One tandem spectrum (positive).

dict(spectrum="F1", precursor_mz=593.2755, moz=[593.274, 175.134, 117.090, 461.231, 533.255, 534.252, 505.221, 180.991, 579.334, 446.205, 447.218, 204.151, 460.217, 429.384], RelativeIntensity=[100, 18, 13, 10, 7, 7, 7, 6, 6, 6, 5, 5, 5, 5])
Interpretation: Tentative composition C35H37N4O5+. Likely class: Tetrapyrroles and derivatives. Observed at 444 s.
Structure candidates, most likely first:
- CCC1=C(C)c2cc3nc(cc4[nH]c(c5c6[nH]c(cc1n2)c(C)c6C=C(OC)C5=O)C(CCC(=O)OC)C4C)C(C)=C3C=O as [M+H]+: 0.06
- CCC1=C(C)c2cc3nc(cc4[nH]c(c5c6[nH]c(cc1n2)c(C)c6C=C5C(=O)OC)C(CCC(=O)OC)C4C)C(C)=C3C=O as [M+H]+: 0.05
- CCC1c2cc3[nH]c4c(c3C)C(=O)C(C(=O)OC)c4c3nc(cc4[nH]c(cc(n2)C1C)c(C(C)=O)c4C)C(C)C3CCC(=O)O as [M+H-H2O]+: 0.04
- other: 0.85
Peaks:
- 593.274: precursor
- 534.252: C34H34N2O4+•
- 533.255: C33H33N4O3+ (loss of C2H4O2)
- 505.221: C31H29N4O3+ (loss of C4H8O2)
- 447.218: C29H27N4O+
- 446.205: C26H28N3O4+
- 204.151: C14H20O+•
- 175.134: C12H17N+•
- 117.090: C6H13O2+

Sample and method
Organism or sample type: Homo sapiens
Mass spectrometer: maXis
Study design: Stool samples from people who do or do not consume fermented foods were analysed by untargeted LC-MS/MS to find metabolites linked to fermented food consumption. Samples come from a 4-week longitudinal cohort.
Material: feces
Title: Danone fermentation study
Tags: fecal, fermentation, fermented foods
